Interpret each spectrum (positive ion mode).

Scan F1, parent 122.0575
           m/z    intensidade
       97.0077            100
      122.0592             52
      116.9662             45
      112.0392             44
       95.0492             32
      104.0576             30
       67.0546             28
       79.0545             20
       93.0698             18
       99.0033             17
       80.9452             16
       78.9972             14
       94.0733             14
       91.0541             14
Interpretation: Fragments with one fitting formula: 67.0546 C5H7+. Eluted at 29 s.

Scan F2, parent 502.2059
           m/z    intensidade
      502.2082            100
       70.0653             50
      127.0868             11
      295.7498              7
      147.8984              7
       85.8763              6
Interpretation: Tentative composition C22H33KN5O6+. Another ion of the same compound would help confirm this. Estimated probability 0.66. Eluted at 28 s.
Peak formulas, by exact mass: 502.2082 = C22H33KN5O6+ precursor; 127.0868 = C6H11N2O+; 70.0653 = C4H8N+

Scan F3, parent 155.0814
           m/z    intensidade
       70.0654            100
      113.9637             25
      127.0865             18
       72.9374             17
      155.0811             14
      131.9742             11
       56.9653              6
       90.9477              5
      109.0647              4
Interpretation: Tentatively Cyclo-prolylglycine, O=C1NCC(=O)N2CCCC12 or a related isomer (C7H10N2O2, [M+H]+). Class: Carboxylic acids and derivatives. Estimated probability 0.65. Eluted at 28 s.
Ranked candidates: Cyclo-prolylglycine, O=C1NCC(=O)N2CCCC12 as [M+H]+ 0.65; Glycyl-L-proline, NCC(=O)N1CCCC1C(=O)O as [M+H-H2O]+ 0.04; none of these 0.31
Peak formulas, by exact mass: 155.0811 = C7H11N2O2+ precursor; 127.0865 = C6H11N2O+ (loss of CO); 70.0654 = C4H8N+ (loss of C3H3NO2)

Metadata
Sample origin: Homo sapiens
Acquired on: Q Exactive
Run details: time: 16:00 h; material: saliva; extract: 80% methanol
Data set: SEED - Saliva Dataset
